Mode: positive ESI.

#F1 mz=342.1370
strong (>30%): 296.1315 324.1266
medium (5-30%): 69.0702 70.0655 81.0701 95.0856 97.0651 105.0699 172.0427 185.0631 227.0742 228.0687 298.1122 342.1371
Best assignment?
Ion C16H24NO5S+, likely [M+H]+ of C16H23NO5S; structure open. Estimated probability 0.84. Retention 3.8 min.
Peak formulas, by exact mass: 69.0702 C5H9+; 70.0655 C4H8N+; 81.0701 C6H9+; 95.0856 C7H11+; 97.0651 C6H9O+; 105.0699 C8H9+; 172.0427 C7H10NO2S+; 185.0631 C9H13O2S+; 227.0742 C11H15O3S+; 228.0687 C10H14NO3S+; 296.1315 C15H22NO3S+; 324.1266 C16H22NO4S+; 342.1371 C16H24NO5S+ (precursor)

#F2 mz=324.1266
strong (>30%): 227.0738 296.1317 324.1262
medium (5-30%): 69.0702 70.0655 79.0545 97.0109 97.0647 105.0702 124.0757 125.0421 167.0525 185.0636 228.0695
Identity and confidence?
Ion formula probably C16H22NO4S+. Estimated probability 0.59. Retention 3.8 min.
Peak formulas, by exact mass: 69.0702 C5H9+; 70.0655 C4H8N+; 79.0545 C6H7+; 97.0109 C5H5S+; 97.0647 C6H9O+; 105.0702 C8H9+; 124.0757 C7H10NO+; 125.0421 C7H9S+; 167.0525 C9H11OS+; 185.0636 C9H13O2S+; 227.0738 C11H15O3S+; 228.0695 C10H14NO3S+; 296.1317 C15H22NO3S+; 324.1262 C16H22NO4S+ (precursor)

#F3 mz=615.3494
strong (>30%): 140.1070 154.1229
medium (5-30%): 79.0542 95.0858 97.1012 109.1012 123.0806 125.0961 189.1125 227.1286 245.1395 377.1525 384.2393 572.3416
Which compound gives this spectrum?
Ion formula probably C30H51N2O11+. Estimated probability 0.59. Retention 4.2 min.
Peak formulas, by exact mass: 79.0542 C6H7+; 95.0858 C7H11+; 97.1012 C7H13+; 109.1012 C8H13+; 123.0806 C8H11O+; 125.0961 C8H13O+; 140.1070 C8H14NO+; 154.1229 C9H16NO+; 189.1125 C9H17O4+; 227.1286 C12H19O4+; 384.2393 C20H34NO6+; 572.3416 C29H50NO10+

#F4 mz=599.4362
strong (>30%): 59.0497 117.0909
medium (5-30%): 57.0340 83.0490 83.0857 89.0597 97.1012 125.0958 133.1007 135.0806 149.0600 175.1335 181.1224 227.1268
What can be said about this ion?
[M+H]+ of C30H62O11; best candidate, uncertain: PPG (10), CC(O)COC(C)COC(C)COC(C)COC(C)COC(C)COC(C)COC(C)COC(C)COC(C)CO. Estimated probability 0.55. Retention 4.5 min.
Structure candidates for C30H62O11 [M+H]+, most likely first: PPG (10), CC(O)COC(C)COC(C)COC(C)COC(C)COC(C)COC(C)COC(C)COC(C)COC(C)CO 0.55; something else 0.45
Peak formulas, by exact mass: 57.0340 C3H5O+; 59.0497 C3H7O+; 83.0490 C5H7O+; 83.0857 C6H11+; 89.0597 C4H9O2+; 97.1012 C7H13+; 117.0909 C6H13O2+; 125.0958 C8H13O+; 133.1007 C10H13+; 135.0806 C9H11O+; 149.0600 C9H9O2+; 175.1335 C9H19O3+; 181.1224 C11H17O2+

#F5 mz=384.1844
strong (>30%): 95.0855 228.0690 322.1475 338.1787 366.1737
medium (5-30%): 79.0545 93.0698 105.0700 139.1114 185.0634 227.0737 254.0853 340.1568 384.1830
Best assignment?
Ion C19H30NO5S+, likely [M+H]+ of C19H29NO5S; structure open. Estimated probability 0.76. Retention 4.7 min.
Structure candidates for C19H29NO5S [M+H]+, most likely first: CC1=CC(=O)OC2CC(CCCCCCC1)OC(O)(C1CSC(=O)N1)C2 0.13; something else 0.87
Peak formulas, by exact mass: 79.0545 C6H7+; 93.0698 C7H9+; 95.0855 C7H11+; 105.0700 C8H9+; 139.1114 C9H15O+; 185.0634 C9H13O2S+; 227.0737 C11H15O3S+; 228.0690 C10H14NO3S+; 254.0853 C12H16NO3S+; 322.1475 C17H24NO3S+; 338.1787 C18H28NO3S+; 340.1568 C17H26NO4S+; 366.1737 C19H28NO4S+; 384.1830 C19H30NO5S+ (precursor)

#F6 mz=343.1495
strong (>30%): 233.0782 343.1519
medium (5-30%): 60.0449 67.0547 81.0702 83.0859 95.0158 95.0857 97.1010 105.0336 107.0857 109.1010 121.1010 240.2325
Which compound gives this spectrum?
By mass alone: 121.1010 C9H13+, 109.1010 C8H13+, 107.0857 C8H11+, 97.1010 C7H13+, 95.0857 C7H11+, 83.0859 C6H11+, 81.0702 C6H9+, 67.0547 C5H7+, 60.0449 C2H6NO+. Retention 5.0 min.

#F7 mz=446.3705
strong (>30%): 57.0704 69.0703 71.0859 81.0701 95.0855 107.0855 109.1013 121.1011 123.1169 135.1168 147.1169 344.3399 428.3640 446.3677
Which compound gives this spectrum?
The ion is C29H49O3+. What was isolated is the M+1 isotope of that ion. Estimated probability 0.95. Retention 6.0 min.

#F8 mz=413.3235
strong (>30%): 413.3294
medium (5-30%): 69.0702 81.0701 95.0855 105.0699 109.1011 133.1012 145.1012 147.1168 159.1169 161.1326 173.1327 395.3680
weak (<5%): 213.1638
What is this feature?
By mass alone: 173.1327 C13H17+, 161.1326 C12H17+, 159.1169 C12H15+, 147.1168 C11H15+, 145.1012 C11H13+, 133.1012 C10H13+, 109.1011 C8H13+, 105.0699 C8H9+, 95.0855 C7H11+, 81.0701 C6H9+, 69.0702 C5H9+. Retention 6.1 min.

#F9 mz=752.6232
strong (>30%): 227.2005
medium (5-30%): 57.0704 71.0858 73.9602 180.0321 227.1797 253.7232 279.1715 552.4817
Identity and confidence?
Likely CCCCCCCCCCCCCOCCOCCOCCOCCOCCOCCOCCOCCOC(=O)CCCCCCCCCCC or a close isomer (C41H82O10, [M+NH4]+). Estimated probability 0.77. Retention 7.8 min.
Structure candidates for C41H82O10 [M+NH4]+, most likely first: CCCCCCCCCCCCCOCCOCCOCCOCCOCCOCCOCCOCCOC(=O)CCCCCCCCCCC 0.77; something else 0.23
Peak formulas, by exact mass: 57.0704 C4H9+; 71.0858 C5H11+; 227.1797 C17H23+; 227.2005 C14H27O2+

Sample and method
Organism: Homo sapiens
MS platform: Q Exactive
Clinical group: Staphylococcus aureus device infection
Method: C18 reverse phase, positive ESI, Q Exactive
Time: day 6
Material: skin swab
Extract: ethanol-water (1:1)
Treatment: bacteriophage therapy with antibiotics
Dataset: Bacteriophage
Tags: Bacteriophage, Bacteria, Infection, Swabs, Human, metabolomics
